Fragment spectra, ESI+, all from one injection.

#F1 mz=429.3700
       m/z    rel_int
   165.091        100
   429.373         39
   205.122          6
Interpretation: C29H49O2+; most likely C29H48O2 as [M+H]+. No structure assigned. Likely class: Prenol lipids. Estimated probability 0.84. Eluted at 4.9 min.
Structure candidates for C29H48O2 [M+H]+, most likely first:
Cc1c(C)c2c(c(C)c1O)CCC(C)(C=CCC(C)CCCC(C)CCCC(C)C)O2: 0.19
Cc1c(C)c2c(c(C)c1O)CCC(C)(CCCC(C)CCCC(C)CCC1CC1C)O2: 0.05
C=C(C)C(CCC(C)CCCC(C)C)CCC1(C)CCc2c(C)c(O)c(C)c(C)c2O1: 0.04
CCCCCCCCCCCCCC=CCC1(C)CCc2c(C)c(O)c(C)c(C)c2O1: 0.03
not listed: 0.69
Annotated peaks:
429.373 C29H49O2+ precursor
205.122 C13H17O2+
165.091 C10H13O2+

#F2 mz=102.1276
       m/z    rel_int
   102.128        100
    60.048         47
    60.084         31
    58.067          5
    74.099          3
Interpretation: Tentative composition C6H16N+. Eluted at 4.9 min.

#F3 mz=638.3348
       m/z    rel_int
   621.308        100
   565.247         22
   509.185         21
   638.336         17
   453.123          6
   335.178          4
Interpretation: Tentative composition C33H54NO7P2+. Estimated probability 0.59. Eluted at 4.9 min.
Structure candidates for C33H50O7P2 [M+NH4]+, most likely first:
CC(C)(C)c1ccc(OP2OCC3(CO2)COP(=O)(Oc2ccc(C(C)(C)C)cc2C(C)(C)C)OC3)c(C(C)(C)C)c1: 0.39
not listed: 0.61
Annotated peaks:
638.336 C33H54NO7P2+ precursor
621.308 C33H51O7P2+ (loss of NH3)
565.247 C29H43O7P2+ (loss of C4H11N)
509.185 C25H35O7P2+
453.123 C21H27O7P2+

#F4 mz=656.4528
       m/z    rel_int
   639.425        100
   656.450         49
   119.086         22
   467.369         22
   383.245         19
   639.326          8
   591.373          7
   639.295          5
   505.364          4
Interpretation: Mass differences fit NH3 to 639.425. Small ions: 119.086 C9H11+. Tentative formulas, best first: C34H67NNaO7S+, score 0.17. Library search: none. Eluted at 4.9 min.

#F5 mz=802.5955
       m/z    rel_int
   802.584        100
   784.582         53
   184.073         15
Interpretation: Likely the lipid PC 36:2;O (C44H84NO9P, [M+H]+). A better scan would help confirm this. Estimated probability 0.74. Eluted at 5.1 min.
Annotated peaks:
784.582 C44H83NO8P+ (loss of H2O)
184.073 C5H15NO4P+

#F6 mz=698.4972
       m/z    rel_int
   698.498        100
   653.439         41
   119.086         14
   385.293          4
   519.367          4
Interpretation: Mass differences fit C2H7N to 653.439. Small ions: 119.086 C9H11+. No formula scored well. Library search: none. Eluted at 5.3 min.

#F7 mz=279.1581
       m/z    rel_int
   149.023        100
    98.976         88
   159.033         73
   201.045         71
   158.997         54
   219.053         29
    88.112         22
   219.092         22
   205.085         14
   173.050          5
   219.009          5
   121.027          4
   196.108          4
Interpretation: Reads as calcium adduct ion (CaC10H27N2O4+). Estimated probability 0.73. Eluted at 5.0 min.

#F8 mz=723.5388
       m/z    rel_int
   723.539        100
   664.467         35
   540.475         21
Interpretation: A weak lead: SM 34:2;O2, C39H77N2O6P, [M+Na]+. Estimated probability 0.55. Eluted at 5.2 min.
Annotated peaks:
723.539 C39H77N2NaO6P+ precursor
664.467 C36H68NNaO6P+ (loss of C3H9N)

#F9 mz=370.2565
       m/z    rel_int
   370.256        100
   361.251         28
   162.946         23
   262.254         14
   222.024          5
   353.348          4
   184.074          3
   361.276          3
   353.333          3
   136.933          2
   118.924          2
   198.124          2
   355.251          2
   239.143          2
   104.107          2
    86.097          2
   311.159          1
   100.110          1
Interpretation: Small ions: 104.107 C5H14NO+, 86.097 C5H12N+. No formula scored well. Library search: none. Eluted at 5.2 min.

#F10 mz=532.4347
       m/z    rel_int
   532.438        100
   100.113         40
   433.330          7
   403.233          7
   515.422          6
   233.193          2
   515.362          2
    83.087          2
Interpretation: Small ions: 100.113 C6H14N+. Tentative formulas, best first: C33H58NO4+, score 0.41. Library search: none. Eluted at 5.1 min.

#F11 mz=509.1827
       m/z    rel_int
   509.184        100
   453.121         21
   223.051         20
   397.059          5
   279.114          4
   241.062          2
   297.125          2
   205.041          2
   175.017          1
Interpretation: Reads as metal adduct ion. Estimated probability 0.66. Eluted at 4.7 min.

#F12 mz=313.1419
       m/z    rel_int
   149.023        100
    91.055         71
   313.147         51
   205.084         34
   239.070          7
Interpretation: [M+H]+ of C19H20O4; probably Benzyl butyl phthalate, CCCCOC(=O)c1ccccc1C(=O)OCc1ccccc1 or a near isomer. Likely class: Benzene and substituted derivatives. Estimated probability 0.81. Eluted at 5.0 min.
Structure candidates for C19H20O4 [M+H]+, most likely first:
Benzyl butyl phthalate, CCCCOC(=O)c1ccccc1C(=O)OCc1ccccc1: 0.45
not listed: 0.55
Annotated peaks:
313.147 C19H21O4+ precursor
239.070 C15H11O3+ (loss of C4H10O)
149.023 C8H5O3+
91.055 C7H7+

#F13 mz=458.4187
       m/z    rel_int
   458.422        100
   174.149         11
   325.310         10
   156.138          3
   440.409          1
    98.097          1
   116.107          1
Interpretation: C27H56NO4+; most likely C27H55NO4 as [M+H]+. No structure assigned. Likely class: Fatty Acyls. A better scan would help confirm this. Estimated probability 0.87. Eluted at 5.2 min.
Annotated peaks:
458.422 C27H56NO4+ precursor
440.409 C27H54NO3+ (loss of H2O)
325.310 C21H41O2+
174.149 C9H20NO2+
156.138 C9H18NO+
116.107 C6H14NO+
98.097 C6H12N+

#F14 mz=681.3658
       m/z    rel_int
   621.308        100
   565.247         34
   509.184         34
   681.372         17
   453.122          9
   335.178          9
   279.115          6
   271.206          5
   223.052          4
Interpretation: Tentative formulas, best first: C30H58NaO15+, score 0.09. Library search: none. Eluted at 4.7 min.

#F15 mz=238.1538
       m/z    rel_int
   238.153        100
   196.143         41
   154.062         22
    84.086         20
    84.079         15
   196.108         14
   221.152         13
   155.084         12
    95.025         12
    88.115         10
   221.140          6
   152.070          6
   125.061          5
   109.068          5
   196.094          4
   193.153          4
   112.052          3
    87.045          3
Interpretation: Tentative composition C12H20N3O2+. A better scan would help confirm this. Estimated probability 0.72. Eluted at 5.0 min.
Annotated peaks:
238.153 C12H20N3O2+ precursor
221.152 C12H19N3O+•
196.143 C10H18N3O+ (loss of C2H2O)
196.108 C9H14N3O2+ (loss of C3H6)
154.062 C6H8N3O2+ (loss of C6H12)
152.070 C8H10NO2+ (loss of C4H10N2)
95.025 C4H3N2O+
87.045 C4H7O2+

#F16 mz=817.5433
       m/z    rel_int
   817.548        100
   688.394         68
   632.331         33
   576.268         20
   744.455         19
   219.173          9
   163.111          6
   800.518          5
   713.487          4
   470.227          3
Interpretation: Tentative composition C48H73N4O7+. A better scan would help confirm this. Estimated probability 0.68. Eluted at 5.1 min.
Annotated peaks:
817.548 C48H73N4O7+ precursor
800.518 C48H70N3O7+ (loss of NH3)
744.455 C44H62N3O7+ (loss of C4H11N)
688.394 C40H54N3O7+
632.331 C36H46N3O7+
576.268 C32H38N3O7+
470.227 C25H32N3O6+
163.111 C11H15O+

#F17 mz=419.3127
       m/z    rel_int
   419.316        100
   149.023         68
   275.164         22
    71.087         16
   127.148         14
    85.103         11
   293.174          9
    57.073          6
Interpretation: [M+H]+ of C26H42O4; probably Diisononyl phthalate, CC(C)CCCCCCOC(=O)c1ccccc1C(=O)OCCCCCCC(C)C or a near isomer. Likely class: Benzene and substituted derivatives. Estimated probability 0.76. Eluted at 4.8 min.
Structure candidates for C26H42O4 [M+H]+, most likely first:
Diisononyl phthalate, CC(C)CCCCCCOC(=O)c1ccccc1C(=O)OCCCCCCC(C)C: 0.76
Bis(3,5,5-trimethylhexyl) phthalate, CC(CCOC(=O)c1ccccc1C(=O)OCCC(C)CC(C)(C)C)CC(C)(C)C: 0.08
not listed: 0.16
Annotated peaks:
419.316 C26H43O4+ precursor
293.174 C17H25O4+
275.164 C17H23O3+
149.023 C8H5O3+
127.148 C9H19+

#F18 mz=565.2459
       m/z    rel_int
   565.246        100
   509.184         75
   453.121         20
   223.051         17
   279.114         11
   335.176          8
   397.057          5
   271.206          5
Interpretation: Tentative composition C29H43O7P2+. Estimated probability 0.58. Eluted at 4.7 min.
Annotated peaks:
565.246 C29H43O7P2+ precursor
509.184 C25H35O7P2+ (loss of C4H8)
453.121 C21H27O7P2+
271.206 C19H27O+

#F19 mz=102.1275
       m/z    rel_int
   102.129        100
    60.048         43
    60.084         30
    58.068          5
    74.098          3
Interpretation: Tentative composition C6H16N+. Eluted at 5.4 min.

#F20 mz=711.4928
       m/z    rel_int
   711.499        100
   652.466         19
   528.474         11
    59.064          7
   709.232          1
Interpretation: Tentative composition C42H67N2O7+. Another ion of the same compound would help confirm this. Estimated probability 0.84. Eluted at 5.4 min.
Annotated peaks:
711.499 C42H67N2O7+ precursor
652.466 C41H64O6+•

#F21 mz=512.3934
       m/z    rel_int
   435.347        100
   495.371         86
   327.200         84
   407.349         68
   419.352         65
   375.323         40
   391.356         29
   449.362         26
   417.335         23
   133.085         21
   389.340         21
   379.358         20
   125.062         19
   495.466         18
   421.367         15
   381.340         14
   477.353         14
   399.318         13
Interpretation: Tentative composition C29H54NO6+. Estimated probability 0.69. Eluted at 4.9 min.
Annotated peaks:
495.371 C29H51O6+ (loss of NH3)
449.362 C28H49O4+ (loss of CH5NO2)
435.347 C27H47O4+ (loss of C2H7NO2)
421.367 C27H49O3+ (loss of C2H5NO3)
419.352 C27H47O3+ (loss of C2H7NO3)
417.335 C27H45O3+ (loss of C2H9NO3)
391.356 C26H47O2+
389.340 C26H45O2+
381.340 C27H43N+•
379.358 C25H47O2+
375.323 C25H43O2+

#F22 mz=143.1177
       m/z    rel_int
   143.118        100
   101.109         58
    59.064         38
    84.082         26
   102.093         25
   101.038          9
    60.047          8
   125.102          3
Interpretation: Tentative composition C7H15N2O+. Another ion of the same compound would help confirm this. Eluted at 5.0 min.

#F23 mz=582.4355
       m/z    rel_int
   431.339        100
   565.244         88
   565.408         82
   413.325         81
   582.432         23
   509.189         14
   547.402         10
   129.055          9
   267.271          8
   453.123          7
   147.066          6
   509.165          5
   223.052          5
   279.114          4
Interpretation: Tentative composition C33H60NO7+. Estimated probability 0.64. Eluted at 4.7 min.
Annotated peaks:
582.432 C33H60NO7+ precursor
565.408 C33H57O7+ (loss of NH3)
547.402 C33H55O6+ (loss of H2O + NH3)
431.339 C24H47O6+
413.325 C24H45O5+
147.066 C6H11O4+
129.055 C6H9O3+

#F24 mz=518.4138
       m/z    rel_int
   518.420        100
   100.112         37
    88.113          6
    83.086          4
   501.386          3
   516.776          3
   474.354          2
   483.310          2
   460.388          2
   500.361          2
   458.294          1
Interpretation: Tentative formulas, best first: C27H56N3O6+, score 0.67. Under C27H56N3O6+: fragments: 474.354 C24H48N3O6+, 100.112 C6H14N+, 88.113 C5H14N+, 83.086 C6H11+. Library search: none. Eluted at 4.9 min.

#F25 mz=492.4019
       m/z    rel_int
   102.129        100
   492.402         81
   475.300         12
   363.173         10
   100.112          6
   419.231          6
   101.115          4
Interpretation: Small ions: 102.129 C6H16N+, 100.112 C6H14N+. Tentative formulas, best first: C30H54NO4+, score 0.13. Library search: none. Eluted at 5.0 min.

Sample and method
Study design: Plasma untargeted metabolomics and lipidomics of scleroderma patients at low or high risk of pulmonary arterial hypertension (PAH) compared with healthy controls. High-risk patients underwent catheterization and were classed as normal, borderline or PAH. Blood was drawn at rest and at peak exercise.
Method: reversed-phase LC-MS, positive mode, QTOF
Run type: pooled QC
Title: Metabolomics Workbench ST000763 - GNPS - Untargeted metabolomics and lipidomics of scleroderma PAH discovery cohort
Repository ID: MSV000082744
